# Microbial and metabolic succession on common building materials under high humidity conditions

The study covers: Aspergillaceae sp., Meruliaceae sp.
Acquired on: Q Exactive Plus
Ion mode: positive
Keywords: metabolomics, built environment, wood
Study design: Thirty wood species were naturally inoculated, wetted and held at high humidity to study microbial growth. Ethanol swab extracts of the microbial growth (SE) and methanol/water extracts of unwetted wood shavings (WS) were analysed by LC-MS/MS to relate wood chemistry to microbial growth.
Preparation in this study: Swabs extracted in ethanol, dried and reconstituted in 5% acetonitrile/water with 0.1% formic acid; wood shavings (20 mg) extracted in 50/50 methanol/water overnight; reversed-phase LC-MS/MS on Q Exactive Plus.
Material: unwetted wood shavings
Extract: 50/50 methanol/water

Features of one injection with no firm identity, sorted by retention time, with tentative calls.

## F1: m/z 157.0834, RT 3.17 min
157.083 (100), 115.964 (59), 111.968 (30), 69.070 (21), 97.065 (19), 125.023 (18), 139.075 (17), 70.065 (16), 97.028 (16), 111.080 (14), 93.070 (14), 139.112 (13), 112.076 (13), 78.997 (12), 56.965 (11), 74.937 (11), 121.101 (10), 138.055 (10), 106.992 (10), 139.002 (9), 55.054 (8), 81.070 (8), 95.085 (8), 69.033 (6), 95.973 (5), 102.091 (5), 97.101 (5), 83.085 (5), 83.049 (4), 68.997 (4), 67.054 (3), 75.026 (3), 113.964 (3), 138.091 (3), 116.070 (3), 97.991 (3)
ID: Small ions: 116.070 C5H10NO2+, 112.076 C6H10NO+, 97.028 C5H5O2+, 95.085 C7H11+, 83.049 C5H7O+.

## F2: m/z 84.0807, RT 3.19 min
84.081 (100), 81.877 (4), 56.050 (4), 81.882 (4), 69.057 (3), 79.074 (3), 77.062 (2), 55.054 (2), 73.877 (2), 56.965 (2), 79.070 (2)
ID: C5H10N+; most likely C5H9N as [M+H]+. No structure assigned.

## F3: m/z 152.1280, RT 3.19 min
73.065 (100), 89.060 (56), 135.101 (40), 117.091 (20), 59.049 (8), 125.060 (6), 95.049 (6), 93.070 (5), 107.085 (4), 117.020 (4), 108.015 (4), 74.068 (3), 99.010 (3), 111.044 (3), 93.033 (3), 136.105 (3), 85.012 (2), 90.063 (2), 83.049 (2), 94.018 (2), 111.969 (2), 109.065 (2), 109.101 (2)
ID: [M+NH4]+ of C6H14O3; best candidate, uncertain: 2-(2-Ethoxyethoxy)ethanol, CCOCCOCCO.
Fragment ions: 59.049: C3H7O+ (loss of C3H11NO2); 73.065: C4H9O+ (loss of C2H9NO2); 89.060: C4H9O2+ (loss of C2H9NO); 117.091: C6H13O2+ (loss of H2O + NH3); 135.101: C6H15O3+ (loss of NH3)
Chance of each structure for C6H14O3 [M+NH4]+: 2-(2-Ethoxyethoxy)ethanol, CCOCCOCCO (0.54); none of these (0.46)

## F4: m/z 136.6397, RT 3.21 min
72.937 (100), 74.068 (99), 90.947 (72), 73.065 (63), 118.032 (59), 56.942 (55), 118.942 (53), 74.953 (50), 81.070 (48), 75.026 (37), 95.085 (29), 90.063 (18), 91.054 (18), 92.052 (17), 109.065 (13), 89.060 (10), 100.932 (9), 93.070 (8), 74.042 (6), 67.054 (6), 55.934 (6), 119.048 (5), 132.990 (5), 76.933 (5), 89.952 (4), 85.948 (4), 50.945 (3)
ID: Unassigned.

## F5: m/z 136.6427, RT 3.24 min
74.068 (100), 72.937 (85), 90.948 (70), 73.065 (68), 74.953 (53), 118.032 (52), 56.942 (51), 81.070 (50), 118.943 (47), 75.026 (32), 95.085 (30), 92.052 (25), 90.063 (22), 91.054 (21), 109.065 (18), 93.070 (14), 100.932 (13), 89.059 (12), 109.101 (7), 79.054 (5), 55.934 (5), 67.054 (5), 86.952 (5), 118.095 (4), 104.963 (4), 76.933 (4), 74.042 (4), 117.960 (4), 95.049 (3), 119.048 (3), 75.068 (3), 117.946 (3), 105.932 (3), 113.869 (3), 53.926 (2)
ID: Unknown.

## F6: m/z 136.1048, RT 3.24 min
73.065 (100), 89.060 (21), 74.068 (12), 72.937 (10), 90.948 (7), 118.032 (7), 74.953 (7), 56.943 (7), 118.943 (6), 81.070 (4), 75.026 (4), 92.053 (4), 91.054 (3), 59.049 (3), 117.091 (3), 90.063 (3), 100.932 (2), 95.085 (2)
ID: Likely 2-(2-Ethoxyethoxy)ethanol, CCOCCOCCO (C6H14O3, [M+H]+). Likely class: Organooxygen compounds. The selected precursor is its M+1 isotope peak.

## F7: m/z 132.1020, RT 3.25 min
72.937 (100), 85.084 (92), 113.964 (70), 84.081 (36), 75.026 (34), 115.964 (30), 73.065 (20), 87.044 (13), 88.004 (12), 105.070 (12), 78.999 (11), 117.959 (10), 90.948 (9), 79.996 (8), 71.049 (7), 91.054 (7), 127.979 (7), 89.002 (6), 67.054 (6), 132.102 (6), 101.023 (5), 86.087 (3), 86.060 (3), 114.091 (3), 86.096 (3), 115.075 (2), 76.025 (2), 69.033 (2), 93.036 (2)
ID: Tentative composition C6H14NO2+. A better scan would help confirm this. Much of the strong signal is not assigned to this ion.

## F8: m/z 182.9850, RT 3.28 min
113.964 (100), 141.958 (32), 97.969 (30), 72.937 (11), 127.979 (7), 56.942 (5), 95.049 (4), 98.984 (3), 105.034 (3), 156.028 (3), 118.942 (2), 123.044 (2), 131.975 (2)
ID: Reads as inorganic or metal-containing ion.

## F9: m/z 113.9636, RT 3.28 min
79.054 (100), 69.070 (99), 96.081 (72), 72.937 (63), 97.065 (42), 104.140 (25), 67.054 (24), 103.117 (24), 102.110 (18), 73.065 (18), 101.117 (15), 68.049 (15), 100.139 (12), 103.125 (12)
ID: No confident match or formula.

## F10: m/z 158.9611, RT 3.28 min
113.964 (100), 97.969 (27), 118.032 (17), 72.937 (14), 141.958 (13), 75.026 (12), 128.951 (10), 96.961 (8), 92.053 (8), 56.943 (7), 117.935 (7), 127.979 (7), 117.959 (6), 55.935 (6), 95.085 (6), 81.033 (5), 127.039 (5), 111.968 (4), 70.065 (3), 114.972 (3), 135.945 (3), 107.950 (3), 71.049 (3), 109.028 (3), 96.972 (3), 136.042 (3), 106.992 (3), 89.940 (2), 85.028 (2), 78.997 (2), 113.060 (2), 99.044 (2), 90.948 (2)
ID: Reads as inorganic or metal-containing ion.

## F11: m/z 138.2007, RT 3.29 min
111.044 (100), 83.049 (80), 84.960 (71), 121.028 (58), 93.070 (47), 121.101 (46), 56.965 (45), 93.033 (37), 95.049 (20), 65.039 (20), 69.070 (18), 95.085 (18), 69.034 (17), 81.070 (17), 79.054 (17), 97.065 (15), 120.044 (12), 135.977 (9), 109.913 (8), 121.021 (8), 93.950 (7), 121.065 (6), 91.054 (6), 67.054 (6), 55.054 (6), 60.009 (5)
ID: Unassigned.

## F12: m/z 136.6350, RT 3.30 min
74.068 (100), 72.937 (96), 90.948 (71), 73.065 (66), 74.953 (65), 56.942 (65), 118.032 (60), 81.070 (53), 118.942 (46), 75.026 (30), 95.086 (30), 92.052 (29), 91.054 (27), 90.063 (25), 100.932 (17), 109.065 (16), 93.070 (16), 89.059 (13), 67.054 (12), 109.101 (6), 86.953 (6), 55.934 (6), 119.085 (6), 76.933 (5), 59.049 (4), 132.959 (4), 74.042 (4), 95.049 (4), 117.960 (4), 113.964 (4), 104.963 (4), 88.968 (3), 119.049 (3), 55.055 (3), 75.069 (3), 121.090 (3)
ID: Unassigned.

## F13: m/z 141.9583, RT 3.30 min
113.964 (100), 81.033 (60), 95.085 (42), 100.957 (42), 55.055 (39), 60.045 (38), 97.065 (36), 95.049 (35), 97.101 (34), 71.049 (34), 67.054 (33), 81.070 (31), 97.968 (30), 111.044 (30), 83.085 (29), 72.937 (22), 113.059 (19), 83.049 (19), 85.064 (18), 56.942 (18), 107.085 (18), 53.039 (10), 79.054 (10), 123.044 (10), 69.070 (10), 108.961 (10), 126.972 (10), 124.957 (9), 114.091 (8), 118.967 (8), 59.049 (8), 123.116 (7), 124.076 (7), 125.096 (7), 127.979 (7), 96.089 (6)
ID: Probably not a sample metabolite as such: iron adduct ion, FeC3H4NO2+.

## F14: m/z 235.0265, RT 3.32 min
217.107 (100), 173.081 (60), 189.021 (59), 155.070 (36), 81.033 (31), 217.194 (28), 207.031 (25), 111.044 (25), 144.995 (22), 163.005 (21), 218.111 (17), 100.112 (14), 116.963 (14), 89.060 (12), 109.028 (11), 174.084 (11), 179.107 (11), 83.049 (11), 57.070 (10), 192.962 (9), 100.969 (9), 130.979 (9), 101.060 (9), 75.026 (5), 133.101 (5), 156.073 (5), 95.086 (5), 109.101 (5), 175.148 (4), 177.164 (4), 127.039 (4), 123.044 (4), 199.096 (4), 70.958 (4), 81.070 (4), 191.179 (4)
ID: Mass differences fit CO to 207.031, CH2O2 to 189.021, SO3 to 155.070. Small ions: 155.070 C8H11O3+, 111.044 C6H7O2+, 109.028 C6H5O2+, 101.060 C5H9O2+, 89.060 C4H9O2+, 83.049 C5H7O+, 81.033 C5H5O+, 57.070 C4H9+.

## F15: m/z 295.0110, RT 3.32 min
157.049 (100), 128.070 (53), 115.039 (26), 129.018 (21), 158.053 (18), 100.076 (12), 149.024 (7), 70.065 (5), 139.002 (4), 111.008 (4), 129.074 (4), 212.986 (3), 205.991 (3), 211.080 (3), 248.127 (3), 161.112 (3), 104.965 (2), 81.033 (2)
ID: Small ions: 157.049 C7H9O4+, 129.018 C5H5O4+, 115.039 C5H7O3+, 70.065 C4H8N+.
